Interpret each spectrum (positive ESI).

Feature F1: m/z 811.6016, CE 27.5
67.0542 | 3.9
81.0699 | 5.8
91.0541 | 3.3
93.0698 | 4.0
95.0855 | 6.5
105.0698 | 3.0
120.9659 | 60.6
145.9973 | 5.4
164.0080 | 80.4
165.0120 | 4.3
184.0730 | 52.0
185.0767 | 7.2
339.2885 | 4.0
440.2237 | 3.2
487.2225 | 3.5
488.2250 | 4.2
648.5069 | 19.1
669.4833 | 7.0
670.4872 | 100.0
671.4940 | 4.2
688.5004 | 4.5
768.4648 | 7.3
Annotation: Composition C46H85NO8P+; not identified further. What was isolated is the M+1 isotope of that ion. The spectrum may be mixed. RT 912 s.

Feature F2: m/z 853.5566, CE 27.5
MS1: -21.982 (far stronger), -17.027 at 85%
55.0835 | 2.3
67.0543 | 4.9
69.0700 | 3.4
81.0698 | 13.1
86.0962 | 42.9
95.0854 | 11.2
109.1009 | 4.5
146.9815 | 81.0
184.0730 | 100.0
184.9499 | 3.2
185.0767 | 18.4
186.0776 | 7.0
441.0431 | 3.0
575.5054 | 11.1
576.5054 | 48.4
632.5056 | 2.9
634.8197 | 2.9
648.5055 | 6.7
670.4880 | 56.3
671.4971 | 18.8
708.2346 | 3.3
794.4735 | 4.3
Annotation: By mass alone: 95.0854 C7H11+, 86.0962 C5H12N+, 81.0698 C6H9+. RT 913 s.

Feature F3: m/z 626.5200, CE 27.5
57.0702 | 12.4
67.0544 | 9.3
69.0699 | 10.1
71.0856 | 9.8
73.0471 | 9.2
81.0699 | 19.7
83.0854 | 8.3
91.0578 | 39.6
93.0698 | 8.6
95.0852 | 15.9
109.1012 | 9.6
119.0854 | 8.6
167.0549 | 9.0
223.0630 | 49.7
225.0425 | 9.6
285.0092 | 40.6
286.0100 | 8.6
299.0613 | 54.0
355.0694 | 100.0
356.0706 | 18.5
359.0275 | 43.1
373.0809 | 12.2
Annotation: Reads as siloxane background ion. The spectrum may be mixed. RT 914 s.

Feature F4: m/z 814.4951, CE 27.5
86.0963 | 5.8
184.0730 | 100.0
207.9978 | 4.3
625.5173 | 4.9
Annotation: Tentative composition C44H74NNaO9P+. Another ion of the same compound would help confirm this. The spectrum may be mixed. RT 917 s.
Annotated peaks: 207.9978 = C3H8NNaO6P+; 86.0963 = C5H12N+

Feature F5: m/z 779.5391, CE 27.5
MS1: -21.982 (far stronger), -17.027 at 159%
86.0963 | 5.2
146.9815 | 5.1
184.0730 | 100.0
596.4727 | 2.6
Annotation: Composition C42H78NNaO8P+; not identified further. Class: Glycerophospholipids. What was isolated is the M+1 isotope of that ion. RT 911 s.

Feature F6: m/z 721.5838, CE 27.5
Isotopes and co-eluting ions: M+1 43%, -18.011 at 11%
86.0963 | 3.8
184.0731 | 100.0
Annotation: Probably SM 34:0;O3, C39H81N2O7P, as [M+H]+. This scan alone may not settle the call. RT 919 s.

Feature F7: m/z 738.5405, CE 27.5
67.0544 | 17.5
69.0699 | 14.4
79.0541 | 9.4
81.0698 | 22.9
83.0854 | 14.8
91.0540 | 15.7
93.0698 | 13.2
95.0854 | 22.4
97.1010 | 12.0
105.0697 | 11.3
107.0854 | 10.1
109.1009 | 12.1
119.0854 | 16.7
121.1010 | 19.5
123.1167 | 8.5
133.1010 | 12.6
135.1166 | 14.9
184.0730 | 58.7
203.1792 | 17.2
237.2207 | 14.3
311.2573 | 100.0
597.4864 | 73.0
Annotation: Candidate ion formulas, none certain: C42H77NO7P+ (100% of fragment height). The first would be C42H76NO7P as [M+H]+. If C42H77NO7P+: peaks explained: 311.2573 C19H35O3+, 237.2207 C16H29O+, 203.1792 C15H23+, 135.1166 C10H15+, 133.1010 C10H13+, 123.1167 C9H15+, 121.1010 C9H13+, 119.0854 C9H11+, 109.1009 C8H13+, 107.0854 C8H11+, 105.0697 C8H9+, 97.1010 C7H13+, 95.0854 C7H11+, 93.0698 C7H9+, 91.0540 C7H7+, 83.0854 C6H11+, 81.0698 C6H9+, 79.0541 C6H7+, 69.0699 C5H9+, 67.0544 C5H7+. The spectrum may be mixed. RT 918 s.

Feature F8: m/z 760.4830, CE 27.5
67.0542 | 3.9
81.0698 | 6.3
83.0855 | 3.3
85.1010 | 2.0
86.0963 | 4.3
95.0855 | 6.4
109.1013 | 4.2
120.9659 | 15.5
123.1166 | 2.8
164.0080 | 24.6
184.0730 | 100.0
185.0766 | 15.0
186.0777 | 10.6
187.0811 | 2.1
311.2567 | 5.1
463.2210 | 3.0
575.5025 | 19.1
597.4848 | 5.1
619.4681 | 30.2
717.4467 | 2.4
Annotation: Tentative composition C41H72NNaO8P+. Class: Glycerophospholipids. The spectrum may be mixed. RT 916 s.
Annotated peaks: 619.4681 = C39H64NaO4+; 575.5025 = C37H67O4+; 311.2567 = C19H35O3+; 164.0080 = C2H8NNaO4P+; 109.1013 = C8H13+; 95.0855 = C7H11+; 86.0963 = C5H12N+; 81.0698 = C6H9+

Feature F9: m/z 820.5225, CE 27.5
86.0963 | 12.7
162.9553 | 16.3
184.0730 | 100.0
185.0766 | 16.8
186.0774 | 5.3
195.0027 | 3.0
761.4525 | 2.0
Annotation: Probably PC 36:4, C44H80NO8P, as [M+K]+. Another ion of the same compound would help confirm this. The spectrum may be mixed. RT 918 s.
Annotated peaks: 162.9553 = C2H5KO4P+; 86.0963 = C5H12N+

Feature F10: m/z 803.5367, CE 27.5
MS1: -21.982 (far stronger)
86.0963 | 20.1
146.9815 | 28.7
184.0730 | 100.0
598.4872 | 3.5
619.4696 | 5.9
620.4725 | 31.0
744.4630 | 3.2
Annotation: Composition C44H78NNaO8P+; not identified further. Class: Glycerophospholipids. What was isolated is the M+1 isotope of that ion. RT 912 s.

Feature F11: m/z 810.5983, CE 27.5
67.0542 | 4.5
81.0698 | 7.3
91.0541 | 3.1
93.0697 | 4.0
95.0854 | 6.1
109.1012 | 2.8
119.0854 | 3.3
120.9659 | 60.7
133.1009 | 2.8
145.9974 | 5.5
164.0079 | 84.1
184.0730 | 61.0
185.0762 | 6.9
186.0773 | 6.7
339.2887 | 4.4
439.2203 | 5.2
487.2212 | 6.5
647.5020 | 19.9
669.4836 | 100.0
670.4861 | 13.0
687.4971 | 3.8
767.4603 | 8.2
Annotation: By mass alone: 95.0854 C7H11+, 81.0698 C6H9+. The spectrum may be mixed. RT 912 s.

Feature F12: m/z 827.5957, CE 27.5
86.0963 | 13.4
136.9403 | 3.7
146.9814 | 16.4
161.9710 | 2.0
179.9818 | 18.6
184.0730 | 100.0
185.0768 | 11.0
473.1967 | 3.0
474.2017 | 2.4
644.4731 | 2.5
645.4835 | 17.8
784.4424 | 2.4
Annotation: Probably PC 38:4;O, C46H84NO9P, as [M+H]+. What was isolated is the M+1 isotope of that ion. The spectrum may be mixed. RT 916 s.

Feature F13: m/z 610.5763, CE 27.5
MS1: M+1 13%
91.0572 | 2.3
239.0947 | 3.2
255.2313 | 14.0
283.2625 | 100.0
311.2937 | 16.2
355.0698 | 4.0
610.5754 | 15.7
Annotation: Tentative composition C38H76NO4+. RT 914 s.
Annotated peaks: 610.5754 = C38H76NO4+ (precursor); 311.2937 = C20H39O2+; 283.2625 = C18H35O2+; 255.2313 = C16H31O2+
Structure candidates for C38H76NO4 [M]+, most likely first: bis(2-hexadecanoyloxyethyl)-dimethylazanium, CCCCCCCCCCCCCCCC(=O)OCC[N+](C)(C)CCOC(=O)CCCCCCCCCCCCCCC, p=36%; none of these, p=64%

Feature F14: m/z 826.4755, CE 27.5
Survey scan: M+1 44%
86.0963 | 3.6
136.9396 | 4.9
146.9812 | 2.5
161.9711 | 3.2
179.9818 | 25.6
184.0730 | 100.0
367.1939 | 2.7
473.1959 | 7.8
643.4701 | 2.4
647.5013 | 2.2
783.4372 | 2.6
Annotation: Probably PE 40:8, C45H74NO8P, as [M+K]+. Another ion of the same compound would help confirm this. RT 915 s.
Annotated peaks: 179.9818 = C2H8KNO4P+

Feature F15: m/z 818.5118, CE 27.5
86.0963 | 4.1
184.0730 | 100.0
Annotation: Tentative composition C44H78KNO8P+. Another ion of the same compound would help confirm this. The spectrum may be mixed. RT 915 s.
Annotated peaks: 86.0963 = C5H12N+

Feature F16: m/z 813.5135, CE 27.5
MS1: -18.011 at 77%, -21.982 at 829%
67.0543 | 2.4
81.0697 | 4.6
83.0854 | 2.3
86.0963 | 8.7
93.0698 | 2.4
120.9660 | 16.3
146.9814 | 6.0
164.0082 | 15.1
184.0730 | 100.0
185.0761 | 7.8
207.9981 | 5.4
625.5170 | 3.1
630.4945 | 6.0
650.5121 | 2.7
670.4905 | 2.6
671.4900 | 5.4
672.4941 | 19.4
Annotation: Neutral losses: C2H8NO4P to 672.4941. By mass alone: 86.0963 C5H12N+. RT 916 s.

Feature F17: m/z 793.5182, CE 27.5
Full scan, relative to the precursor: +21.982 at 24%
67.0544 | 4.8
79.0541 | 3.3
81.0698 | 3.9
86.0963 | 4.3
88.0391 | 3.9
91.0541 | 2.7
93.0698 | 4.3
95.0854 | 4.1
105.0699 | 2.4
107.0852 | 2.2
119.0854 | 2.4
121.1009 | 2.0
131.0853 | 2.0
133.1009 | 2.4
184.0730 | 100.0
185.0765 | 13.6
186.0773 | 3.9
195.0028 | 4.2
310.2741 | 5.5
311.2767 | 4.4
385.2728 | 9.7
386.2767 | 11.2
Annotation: Probably PS O-38:7, C44H74NO9P, as [M+H]+. What was isolated is the M+1 isotope of that ion. RT 918 s.

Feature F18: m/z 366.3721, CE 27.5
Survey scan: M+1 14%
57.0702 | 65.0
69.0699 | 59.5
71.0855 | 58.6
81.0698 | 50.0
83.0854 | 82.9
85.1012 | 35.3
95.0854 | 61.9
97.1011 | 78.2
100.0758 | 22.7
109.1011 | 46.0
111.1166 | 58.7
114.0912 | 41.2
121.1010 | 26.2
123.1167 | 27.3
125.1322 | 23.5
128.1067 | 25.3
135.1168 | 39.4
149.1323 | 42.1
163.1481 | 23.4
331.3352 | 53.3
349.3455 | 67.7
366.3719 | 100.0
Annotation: C24H48NO+; most likely C24H47NO as [M+H]+. No structure assigned. Class: Fatty Acyls. RT 911 s.
Annotated peaks: 366.3719 = C24H48NO+ (precursor); 349.3455 = C24H45O+; 331.3352 = C24H43+; 163.1481 = C12H19+; 149.1323 = C11H17+; 135.1168 = C10H15+; 128.1067 = C7H14NO+; 125.1322 = C9H17+; 123.1167 = C9H15+; 121.1010 = C9H13+; 114.0912 = C6H12NO+; 111.1166 = C8H15+; 109.1011 = C8H13+; 100.0758 = C5H10NO+; 97.1011 = C7H13+; 95.0854 = C7H11+; 85.1012 = C6H13+; 83.0854 = C6H11+; 81.0698 = C6H9+; 71.0855 = C5H11+; 69.0699 = C5H9+; 57.0702 = C4H9+

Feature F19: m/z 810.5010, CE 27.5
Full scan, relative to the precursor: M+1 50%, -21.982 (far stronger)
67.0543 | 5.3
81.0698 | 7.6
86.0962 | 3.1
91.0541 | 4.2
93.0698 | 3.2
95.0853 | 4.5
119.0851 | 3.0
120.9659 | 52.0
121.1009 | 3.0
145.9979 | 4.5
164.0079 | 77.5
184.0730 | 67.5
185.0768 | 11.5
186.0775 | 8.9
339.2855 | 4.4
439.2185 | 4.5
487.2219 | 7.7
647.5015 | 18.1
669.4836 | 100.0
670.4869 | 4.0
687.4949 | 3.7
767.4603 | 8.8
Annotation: Tentative composition C45H74NNaO8P+. RT 912 s.
Annotated peaks: 767.4603 = C43H69NaO8P+; 669.4836 = C43H66NaO4+; 339.2855 = C19H40NaO3+; 164.0079 = C2H8NNaO4P+; 145.9979 = C2H6NNaO3P+; 95.0853 = C7H11+; 91.0541 = C7H7+; 81.0698 = C6H9+; 67.0543 = C5H7+

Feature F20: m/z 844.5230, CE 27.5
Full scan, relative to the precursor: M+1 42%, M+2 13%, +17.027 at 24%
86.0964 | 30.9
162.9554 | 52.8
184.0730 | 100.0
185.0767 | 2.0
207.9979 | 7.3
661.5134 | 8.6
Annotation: Probably PC 38:6, C46H80NO8P, as [M+K]+. Another ion of the same compound would help confirm this. RT 919 s.
Annotated peaks: 162.9554 = C2H5KO4P+; 86.0964 = C5H12N+

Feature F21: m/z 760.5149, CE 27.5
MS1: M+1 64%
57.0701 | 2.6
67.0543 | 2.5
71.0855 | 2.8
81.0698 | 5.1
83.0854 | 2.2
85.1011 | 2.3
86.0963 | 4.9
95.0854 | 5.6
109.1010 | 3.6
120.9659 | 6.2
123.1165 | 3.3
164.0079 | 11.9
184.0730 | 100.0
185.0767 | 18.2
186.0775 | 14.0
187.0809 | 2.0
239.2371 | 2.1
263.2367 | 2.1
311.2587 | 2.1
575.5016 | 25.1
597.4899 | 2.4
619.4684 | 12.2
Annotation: By mass alone: 95.0854 C7H11+, 81.0698 C6H9+. RT 914 s.

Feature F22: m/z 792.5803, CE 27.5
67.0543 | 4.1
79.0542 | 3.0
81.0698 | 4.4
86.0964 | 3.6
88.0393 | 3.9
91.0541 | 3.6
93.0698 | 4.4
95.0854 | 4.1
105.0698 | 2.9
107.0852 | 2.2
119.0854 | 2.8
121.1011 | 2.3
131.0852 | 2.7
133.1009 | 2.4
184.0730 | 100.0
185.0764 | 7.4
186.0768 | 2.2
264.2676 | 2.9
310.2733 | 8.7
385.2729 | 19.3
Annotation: A weak lead: PC O-38:7, C46H80NO7P, [M+H]+. What was isolated is the M+2 isotope of that ion. The spectrum may be mixed. RT 916 s.

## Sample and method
Acquired on: Thermo Q Exactive Orbitrap
This injection: run type: pooled QC; method: positive mode; chromatography: Reversed phase; Imtakt Cadenza CD-C18 (150 x 2.1mm, 3um); genotype: WT; material: Heart; sample source: Heart
Dataset: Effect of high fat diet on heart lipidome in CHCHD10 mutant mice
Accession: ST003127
